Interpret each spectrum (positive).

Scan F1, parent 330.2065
135.0440 999 C8H7O2+ (loss of C12H21NO)
109.1011 387 C8H13+
57.0703 309 C4H9+
67.0546 251 C5H7+
330.2060 170 C20H28NO3+ (precursor)
229.1229 164 C15H17O2+ (loss of C5H11NO)
74.0966 122 C4H12N+
86.0963 86 C5H12N+
161.0595 83 C10H9O2+ (loss of C10H19NO)
81.0700 66 C6H9+
208.1692 65 C13H22NO+ (loss of C7H6O2)
79.0544 50 C6H7+
131.0489 39
199.1116 34
257.1158 34
187.0751 33
258.1196 32
173.0599 31
ID: Tentatively Retrofractamide C, CC(C)CNC(=O)C=CCCCCC=Cc1ccc2c(c1)OCO2 or a related isomer (C20H27NO3, [M+H]+). Class: Benzodioxoles. Retention time: 11.6 min.
Structure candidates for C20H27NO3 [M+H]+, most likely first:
- Retrofractamide C, CC(C)CNC(=O)C=CCCCCC=Cc1ccc2c(c1)OCO2: 0.28
- CCC(C)NC(=O)C=CCCCCC=Cc1ccc2c(c1)OCO2 (in silico): 0.06
- other: 0.66

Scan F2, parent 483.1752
381.1074 999 C17H23ClNaO6+ (loss of C5H10O2)
257.0572 933
133.0647 723 C9H9O+
105.0698 614 C8H9+
161.0595 434 C10H9O2+
169.0413 429 C9H10ClO+
197.0361 296
151.0751 282 C9H11O2+
179.0701 143 C10H11O3+
215.0476 119
279.0392 108 C12H13ClNaO4+
183.0414 77
93.0334 52 C6H5O+
117.0701 48 C9H9+
141.0462 39
91.0542 39
243.0627 36
57.0702 36
ID: Tentatively Chlorovaltrate K, CC(=O)OC1CC2C(COC(=O)CC(C)C)=COC(OC(=O)CC(C)C)C2C1(O)CCl (C22H33ClO8, [M+Na]+). Retention time: 12.5 min.
Structure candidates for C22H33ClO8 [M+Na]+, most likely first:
- Chlorovaltrate K, CC(=O)OC1CC2C(COC(=O)CC(C)C)=COC(OC(=O)CC(C)C)C2C1(O)CCl: 0.60
- CC(=O)OC1(CCl)C(O)CC2C(COC(=O)CC(C)C)=COC(OC(=O)CC(C)C)C21 (in silico): 0.03
- other: 0.37

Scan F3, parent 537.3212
359.2369 999 C26H31O+ (loss of C7H14O5)
197.1324 407 C15H17+
237.1641 360 C18H21+
265.1944 228 C20H25+
331.2066 139
263.1799 135 C20H23+
239.1794 122 C18H23+
95.0492 101 C6H7O+
209.1322 95 C16H17+
223.1499 79
291.2105 74 C22H27+
235.1491 68
325.2177 55
277.1960 51
419.2571 50 C28H35O3+ (loss of C5H10O3)
157.1020 47 C12H13+
207.1154 46
221.1334 45
ID: Tentative composition C33H45O6+. Retention time: 13.0 min.

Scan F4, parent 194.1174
194.1173 999 C11H16NO2+ (precursor)
135.0439 628 C8H7O2+ (loss of C3H9N)
58.0655 208 C3H8N+ (loss of C8H8O2)
107.0489 30 C7H7O+ (loss of C4H9NO)
ID: Tentatively (4-carboxyphenyl)methyl-trimethylazanium, C[N+](C)(C)Cc1ccc(C(=O)O)cc1 (C11H16NO2, [M]+). Retention time: 13.8 min.
Structure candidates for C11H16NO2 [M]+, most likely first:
- (4-carboxyphenyl)methyl-trimethylazanium, C[N+](C)(C)Cc1ccc(C(=O)O)cc1: 0.58
- (3-carboxyphenyl)methyl-trimethylazanium, C[N+](C)(C)Cc1cccc(C(=O)O)c1: 0.06
- other: 0.36

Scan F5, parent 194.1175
194.1175 999 C11H16NO2+ (precursor)
135.0440 592 C8H7O2+ (loss of C3H9N)
58.0656 181 C3H8N+ (loss of C8H8O2)
107.0491 37 C7H7O+ (loss of C4H9NO)
ID: Tentatively (4-carboxyphenyl)methyl-trimethylazanium, C[N+](C)(C)Cc1ccc(C(=O)O)cc1 (C11H16NO2, [M]+). Retention time: 12.7 min.
Structure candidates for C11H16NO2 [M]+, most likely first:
- (4-carboxyphenyl)methyl-trimethylazanium, C[N+](C)(C)Cc1ccc(C(=O)O)cc1: 0.58
- (3-carboxyphenyl)methyl-trimethylazanium, C[N+](C)(C)Cc1cccc(C(=O)O)c1: 0.06
- other: 0.36

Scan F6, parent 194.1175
194.1174 999 C11H16NO2+ (precursor)
135.0439 546 C8H7O2+ (loss of C3H9N)
58.0656 189 C3H8N+ (loss of C8H8O2)
107.0487 31 C7H7O+ (loss of C4H9NO)
ID: Tentatively (4-carboxyphenyl)methyl-trimethylazanium, C[N+](C)(C)Cc1ccc(C(=O)O)cc1 (C11H16NO2, [M]+). Retention time: 11.6 min.
Structure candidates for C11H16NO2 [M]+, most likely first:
- (4-carboxyphenyl)methyl-trimethylazanium, C[N+](C)(C)Cc1ccc(C(=O)O)cc1: 0.58
- (3-carboxyphenyl)methyl-trimethylazanium, C[N+](C)(C)Cc1cccc(C(=O)O)c1: 0.06
- other: 0.36

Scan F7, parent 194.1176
194.1175 999 C11H16NO2+ (precursor)
135.0440 577 C8H7O2+ (loss of C3H9N)
58.0656 190 C3H8N+ (loss of C8H8O2)
107.0489 37 C7H7O+ (loss of C4H9NO)
ID: Tentatively (4-carboxyphenyl)methyl-trimethylazanium, C[N+](C)(C)Cc1ccc(C(=O)O)cc1 (C11H16NO2, [M]+). Retention time: 13.2 min.
Structure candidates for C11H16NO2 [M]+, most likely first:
- (4-carboxyphenyl)methyl-trimethylazanium, C[N+](C)(C)Cc1ccc(C(=O)O)cc1: 0.58
- (3-carboxyphenyl)methyl-trimethylazanium, C[N+](C)(C)Cc1cccc(C(=O)O)c1: 0.06
- other: 0.36

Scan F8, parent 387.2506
387.2501 999 C22H36NaO4+ (precursor)
327.2288 363 C20H32NaO2+ (loss of C2H4O2)
233.1172 169 C14H17O3+ (loss of C8H19NaO)
359.2574 119
379.0213 66
365.2321 65
66.0956 49
61.9557 47
ID: The ion is C22H36NaO4+. A better scan would help confirm this. Retention time: 11.0 min.

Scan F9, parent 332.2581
332.2583 999 C21H34NO2+ (precursor)
86.0965 362 C5H12N+
112.0757 254 C6H10NO+
69.0701 147 C5H9+
166.1223 140 C10H16NO+ (loss of C11H18O)
84.0808 87 C5H10N+
131.0857 59 C10H11+
219.1751 57 C15H23O+ (loss of C6H11NO)
93.0696 49 C7H9+
164.1064 46 C10H14NO+ (loss of C11H20O)
123.0439 42 C7H7O2+
121.1008 40 C9H13+
105.0701 36 C8H9+
117.0703 36 C9H9+
203.1811 30
81.0700 29 C6H9+
240.2688 28
79.0543 25 C6H7+
ID: Tentatively the lipid FA 16:4;O amide of piperidine (C21H33NO2, [M+H]+). Retention time: 14.6 min.

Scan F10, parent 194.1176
194.1173 999 C11H16NO2+ (precursor)
135.0439 659 C8H7O2+ (loss of C3H9N)
58.0656 196 C3H8N+ (loss of C8H8O2)
107.0491 33 C7H7O+ (loss of C4H9NO)
ID: Tentatively (4-carboxyphenyl)methyl-trimethylazanium, C[N+](C)(C)Cc1ccc(C(=O)O)cc1 (C11H16NO2, [M]+). Retention time: 14.9 min.
Structure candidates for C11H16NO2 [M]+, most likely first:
- (4-carboxyphenyl)methyl-trimethylazanium, C[N+](C)(C)Cc1ccc(C(=O)O)cc1: 0.58
- (3-carboxyphenyl)methyl-trimethylazanium, C[N+](C)(C)Cc1cccc(C(=O)O)c1: 0.06
- other: 0.36

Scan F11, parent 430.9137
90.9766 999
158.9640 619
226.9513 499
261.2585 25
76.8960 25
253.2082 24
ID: Likely salt cluster ion: C6H6O12Na7+. Retention time: 17.1 min.

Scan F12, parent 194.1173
194.1174 999 C11H16NO2+ (precursor)
135.0439 623 C8H7O2+ (loss of C3H9N)
58.0656 189 C3H8N+ (loss of C8H8O2)
107.0489 21
ID: Tentatively (4-carboxyphenyl)methyl-trimethylazanium, C[N+](C)(C)Cc1ccc(C(=O)O)cc1 (C11H16NO2, [M]+). Retention time: 16.1 min.
Structure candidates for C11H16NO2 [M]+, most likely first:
- (4-carboxyphenyl)methyl-trimethylazanium, C[N+](C)(C)Cc1ccc(C(=O)O)cc1: 0.58
- (3-carboxyphenyl)methyl-trimethylazanium, C[N+](C)(C)Cc1cccc(C(=O)O)c1: 0.06
- other: 0.36

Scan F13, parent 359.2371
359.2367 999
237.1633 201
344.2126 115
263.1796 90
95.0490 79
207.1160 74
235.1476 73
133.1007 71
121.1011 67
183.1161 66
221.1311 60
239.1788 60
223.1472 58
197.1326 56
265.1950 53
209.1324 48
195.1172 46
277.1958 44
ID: Ranked ion formulas (unconfirmed): C26H31O+ (score 0.71, explains 76%). Assuming C26H31O+: peaks explained: 277.1958 C21H25+, 265.1950 C20H25+, 263.1796 C20H23+, 239.1788 C18H23+, 237.1633 C18H21+, 235.1476 C18H19+, 223.1472 C17H19+, 209.1324 C16H17+, 207.1160 C16H15+, 197.1326 C15H17+, 195.1172 C15H15+, 183.1161 C14H15+, 133.1007 C10H13+, 121.1011 C9H13+, 95.0490 C6H7O+. Retention time: 13.0 min.

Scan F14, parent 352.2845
86.0965 999 C5H12N+
334.2738 743 C21H36NO2+ (loss of H2O)
112.0756 359 C6H10NO+
352.2845 332 C21H38NO3+ (precursor)
152.1068 158 C9H14NO+
69.0702 150 C5H9+
84.0808 115 C5H10N+
140.1070 114 C8H14NO+
154.1227 106 C9H16NO+ (loss of C12H22O2)
170.1175 98 C9H16NO2+ (loss of C12H22O)
95.0854 72 C7H11+
81.0700 68 C6H9+
316.2623 68
168.1016 51 C9H14NO2+ (loss of C12H24O)
67.0544 48 C5H7+
119.0857 46 C9H11+
55.0547 45 C4H7+
85.0284 39
ID: Tentatively the lipid FA 16:2;O2 amide of piperidine (C21H37NO3, [M+H]+). Retention time: 11.4 min.

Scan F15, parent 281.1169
281.1167 999 C18H17O3+ (precursor)
175.0391 352 C10H7O3+ (loss of C8H10)
213.0544 207 C13H9O3+ (loss of C5H8)
82.9450 184
239.0703 146 C15H11O3+ (loss of C3H6)
186.0537 53
241.1404 52
ID: The ion is C18H17O3+. A better scan would help confirm this. Retention time: 13.4 min.

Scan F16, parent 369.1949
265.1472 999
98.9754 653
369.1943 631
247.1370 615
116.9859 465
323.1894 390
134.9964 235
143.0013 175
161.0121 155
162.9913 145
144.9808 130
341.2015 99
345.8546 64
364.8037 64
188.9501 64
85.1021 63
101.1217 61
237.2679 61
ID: Likely calcium adduct ion: CaC18H33O5+. Retention time: 10.9 min.

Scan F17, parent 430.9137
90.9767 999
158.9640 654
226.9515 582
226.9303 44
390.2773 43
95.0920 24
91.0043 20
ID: Likely salt cluster ion: C6H6O12Na7+. Retention time: 16.5 min.

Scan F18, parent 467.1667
193.0857 999 C11H13O3+
133.0645 113 C9H9O+
165.0907 102 C10H13O2+
407.1470 76 C22H24NaO6+ (loss of C2H4O2)
105.0699 56 C8H9+
118.0412 44
161.0597 36
150.0677 32
262.9230 30
64.9777 30
ID: Tentatively C=CCc1cc(OC)c(OC(C)C(OC(C)=O)c2cc(OC)c3c(c2)OCO3)c(OC)c1 (C24H28O8, [M+Na]+). Retention time: 12.6 min.
Structure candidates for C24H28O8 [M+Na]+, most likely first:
- C=CCc1cc(OC)c(OC(C)C(OC(C)=O)c2cc(OC)c3c(c2)OCO3)c(OC)c1: 0.62
- other: 0.38

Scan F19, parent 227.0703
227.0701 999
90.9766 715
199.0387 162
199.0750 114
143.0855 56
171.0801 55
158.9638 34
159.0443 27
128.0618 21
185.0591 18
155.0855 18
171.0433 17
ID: The ion is C14H11O3+. Retention time: 14.0 min.

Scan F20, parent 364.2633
364.2631 999 C25H34NO+ (precursor)
186.0911 129 C12H12NO+ (loss of C13H22)
173.0835 125 C11H11NO+•
161.9316 22
95.8546 18
71.9168 17
90.8799 16
ID: Likely formula C25H33NO ([M+H]+, ion C25H34NO+). Class: Quinolines and derivatives. Retention time: 14.1 min.
Structure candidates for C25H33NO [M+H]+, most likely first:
- CCC=CCC=CCC=CCCCCCc1cc(=O)c2ccccc2n1C: 0.41
- other: 0.59

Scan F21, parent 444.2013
83.0492 999 C5H7O+
327.1223 185 C19H19O5+ (loss of C5H11NO2)
227.0701 128 C14H11O3+
55.0547 54 C4H7+
281.1180 33
245.0813 23
ID: Tentatively Calipteryxin, CC=C(C)C(=O)OC1C(OC(=O)C=C(C)C)c2c(ccc3ccc(=O)oc23)OC1(C)C or a related isomer (C24H26O7, [M+NH4]+). Retention time: 13.4 min.
Structure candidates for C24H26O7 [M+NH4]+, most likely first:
- CC=C(C)C(=O)OC1c2c(ccc3ccc(=O)oc23)OC(C)(C)C1OC(=O)C(C)=CC: 0.25
- CC(C)=CC(=O)OC1c2c(ccc3ccc(=O)oc23)OC(C)(C)C1OC(=O)C=C(C)C: 0.07
- CC=C(C)C(=O)OC1c2c(ccc3ccc(=O)oc23)OC(C)(C)C1OC(=O)C=C(C)C: 0.06
- Calipteryxin, CC=C(C)C(=O)OC1C(OC(=O)C=C(C)C)c2c(ccc3ccc(=O)oc23)OC1(C)C: 0.05
- Decursidin, CC(C)=CC(=O)OC1c2cc3ccc(=O)oc3cc2OC(C)(C)C1OC(=O)C=C(C)C: 0.03
- other: 0.54

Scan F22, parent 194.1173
194.1173 999 C11H16NO2+ (precursor)
135.0439 536 C8H7O2+ (loss of C3H9N)
58.0656 171 C3H8N+ (loss of C8H8O2)
107.0487 35 C7H7O+ (loss of C4H9NO)
59.0734 13
ID: Tentatively (4-carboxyphenyl)methyl-trimethylazanium, C[N+](C)(C)Cc1ccc(C(=O)O)cc1 (C11H16NO2, [M]+). Retention time: 16.7 min.
Structure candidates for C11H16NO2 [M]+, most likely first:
- (4-carboxyphenyl)methyl-trimethylazanium, C[N+](C)(C)Cc1ccc(C(=O)O)cc1: 0.58
- (3-carboxyphenyl)methyl-trimethylazanium, C[N+](C)(C)Cc1cccc(C(=O)O)c1: 0.06
- other: 0.36

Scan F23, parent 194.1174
194.1174 999 C11H16NO2+ (precursor)
135.0439 588 C8H7O2+ (loss of C3H9N)
58.0656 185 C3H8N+ (loss of C8H8O2)
107.0488 33 C7H7O+ (loss of C4H9NO)
ID: Tentatively (4-carboxyphenyl)methyl-trimethylazanium, C[N+](C)(C)Cc1ccc(C(=O)O)cc1 (C11H16NO2, [M]+). Retention time: 10.1 min.
Structure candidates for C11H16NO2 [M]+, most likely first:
- (4-carboxyphenyl)methyl-trimethylazanium, C[N+](C)(C)Cc1ccc(C(=O)O)cc1: 0.58
- (3-carboxyphenyl)methyl-trimethylazanium, C[N+](C)(C)Cc1cccc(C(=O)O)c1: 0.06
- other: 0.36

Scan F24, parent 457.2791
127.0389 999 C6H7O3+
71.0495 224 C4H7O+
197.0803 169 C10H13O4+
109.0281 160 C6H5O2+
81.0337 154 C5H5O+
131.0699 141 C6H11O3+
71.0857 115 C5H11+
155.1429 105 C10H19O+
95.0855 60 C7H11+
81.0701 57 C6H9+
57.0702 40
85.1011 36
313.0906 31
248.7799 28
67.9578 22
ID: Tentatively CC(C)CCCCCCC(=O)OC1C(OC(=O)C(C)C)C(O)OC(CO)C1OC(=O)C(C)C or a related isomer (C24H42O9, [M+H-H2O]+). Retention time: 14.0 min.
Structure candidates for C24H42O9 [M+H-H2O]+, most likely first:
- CCCCCCCCCC(=O)OC1C(OC(=O)C(C)C)C(O)OC(CO)C1OC(=O)C(C)C: 0.08
- CC(C)CCCCCCC(=O)OC1C(OC(=O)C(C)C)C(O)OC(CO)C1OC(=O)C(C)C: 0.03
- other: 0.89

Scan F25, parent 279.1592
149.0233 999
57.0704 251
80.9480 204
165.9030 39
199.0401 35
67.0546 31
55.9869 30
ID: Ranked ion formulas (unconfirmed): C16H23O4+ (score 0.48, explains 44%). Retention time: 13.1 min.

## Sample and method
Mass spectrometer: Q Exactive
Run details: material: NIH natural products library pooled plates 8, 10, 18, 20, 28; run type: standard; method: ddMS2 without in-source fragmentation
Title: IIN - Benchmarking dataset - NIH Natural Products - Dilutions and in-source fragmentation experiments
